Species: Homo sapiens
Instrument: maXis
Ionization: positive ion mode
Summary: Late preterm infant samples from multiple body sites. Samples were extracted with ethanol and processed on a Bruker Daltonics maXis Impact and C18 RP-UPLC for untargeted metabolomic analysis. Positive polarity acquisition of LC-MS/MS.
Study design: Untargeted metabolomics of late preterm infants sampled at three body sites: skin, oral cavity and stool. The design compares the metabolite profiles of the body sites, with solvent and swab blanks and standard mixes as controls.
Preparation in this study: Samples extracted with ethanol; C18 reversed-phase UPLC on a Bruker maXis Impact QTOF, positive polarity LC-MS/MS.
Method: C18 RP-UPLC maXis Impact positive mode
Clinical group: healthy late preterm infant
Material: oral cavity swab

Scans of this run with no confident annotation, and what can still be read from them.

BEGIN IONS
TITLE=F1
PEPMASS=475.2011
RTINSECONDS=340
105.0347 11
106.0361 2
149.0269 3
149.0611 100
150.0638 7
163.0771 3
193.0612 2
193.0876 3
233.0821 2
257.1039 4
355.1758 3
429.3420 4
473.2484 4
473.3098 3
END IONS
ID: C25H31O9+; most likely C25H30O9 as [M+H]+. No structure assigned. Another ion of the same compound would help confirm this.
Peak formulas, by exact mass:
- 105.0347 C7H5O+
- 149.0611 C9H9O2+

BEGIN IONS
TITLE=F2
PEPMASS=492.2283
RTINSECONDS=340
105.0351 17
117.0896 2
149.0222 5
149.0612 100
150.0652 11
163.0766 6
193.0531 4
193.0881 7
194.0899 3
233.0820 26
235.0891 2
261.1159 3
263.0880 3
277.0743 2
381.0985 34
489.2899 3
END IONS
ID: C25H34NO9+; most likely C25H30O9 as [M+NH4]+. No structure assigned. Another ion of the same compound would help confirm this.
Peak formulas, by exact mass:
- 105.0351 C7H5O+
- 149.0222 C8H5O3+
- 149.0612 C9H9O2+
- 163.0766 C10H11O2+
- 193.0881 C11H13O3+
- 233.0820 C13H13O4+

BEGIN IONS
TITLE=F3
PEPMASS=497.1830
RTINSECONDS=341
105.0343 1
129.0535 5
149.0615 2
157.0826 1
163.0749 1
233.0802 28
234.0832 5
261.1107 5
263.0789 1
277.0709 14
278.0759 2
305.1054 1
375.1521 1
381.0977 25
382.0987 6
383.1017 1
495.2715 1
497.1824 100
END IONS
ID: C25H30NaO9+; most likely C25H30O9 as [M+Na]+. No structure assigned.
Peak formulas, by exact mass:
- 105.0343 C7H5O+
- 149.0615 C9H9O2+
- 381.0977 C19H18NaO7+
- 497.1824 precursor

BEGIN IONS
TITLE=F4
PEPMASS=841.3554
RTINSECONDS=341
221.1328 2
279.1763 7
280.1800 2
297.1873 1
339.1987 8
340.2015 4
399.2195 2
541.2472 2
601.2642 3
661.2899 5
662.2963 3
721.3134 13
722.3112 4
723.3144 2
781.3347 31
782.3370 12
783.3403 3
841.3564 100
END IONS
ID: Losses from the precursor: C2H4O2 to 781.3347, C6H12O6 to 661.2899.

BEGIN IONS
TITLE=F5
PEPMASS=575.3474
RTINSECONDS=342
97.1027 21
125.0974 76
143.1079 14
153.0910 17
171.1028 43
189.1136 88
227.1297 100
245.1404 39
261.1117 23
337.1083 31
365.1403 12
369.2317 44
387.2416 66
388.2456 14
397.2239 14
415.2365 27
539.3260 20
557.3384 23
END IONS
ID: Ion formula probably C29H51O11+.
Peak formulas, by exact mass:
- 97.1027 C7H13+
- 125.0974 C8H13O+
- 143.1079 C8H15O2+
- 153.0910 C9H13O2+
- 171.1028 C9H15O3+
- 189.1136 C9H17O4+
- 227.1297 C12H19O4+
- 245.1404 C12H21O5+
- 261.1117 C15H17O4+
- 369.2317 C20H33O6+
- 387.2416 C20H35O7+
- 397.2239 C21H33O7+
- 415.2365 C21H35O8+
- 539.3260 C29H47O9+ loss of 2 H2O
- 557.3384 C29H49O10+ loss of H2O

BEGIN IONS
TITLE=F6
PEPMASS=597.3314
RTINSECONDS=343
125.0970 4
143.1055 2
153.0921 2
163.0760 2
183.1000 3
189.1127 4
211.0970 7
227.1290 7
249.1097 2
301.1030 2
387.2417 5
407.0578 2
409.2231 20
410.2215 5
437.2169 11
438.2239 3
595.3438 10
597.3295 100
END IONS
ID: Ion formula probably C29H50NaO11+.
Peak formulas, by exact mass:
- 125.0970 C8H13O+
- 143.1055 C8H15O2+
- 153.0921 C9H13O2+
- 163.0760 C10H11O2+
- 189.1127 C9H17O4+
- 227.1290 C12H19O4+
- 249.1097 C12H18NaO4+
- 387.2417 C20H35O7+
- 437.2169 C21H34NaO8+
- 597.3295 precursor

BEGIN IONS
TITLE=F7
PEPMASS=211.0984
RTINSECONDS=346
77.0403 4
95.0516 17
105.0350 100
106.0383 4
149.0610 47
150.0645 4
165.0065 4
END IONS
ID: [M+H]+ of C11H14O4, probably 2-(2-Hydroxyethoxy)ethyl benzoate, O=C(OCCOCCO)c1ccccc1.
Peak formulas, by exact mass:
- 77.0403 C6H5+ phenyl
- 105.0350 C7H5O+ benzoyl
- 149.0610 C9H9O2+ loss of C2H6O2
Structure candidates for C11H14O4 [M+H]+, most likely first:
- 2-(2-Hydroxyethoxy)ethyl benzoate, O=C(OCCOCCO)c1ccccc1, p=75%
- not listed, p=25%

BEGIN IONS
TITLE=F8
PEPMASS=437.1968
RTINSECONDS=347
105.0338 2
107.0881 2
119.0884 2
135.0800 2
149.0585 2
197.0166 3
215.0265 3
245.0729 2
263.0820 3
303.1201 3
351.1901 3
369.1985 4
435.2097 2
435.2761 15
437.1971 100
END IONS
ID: Ion formula probably C24H30NaO6+. This scan alone may not settle the call.
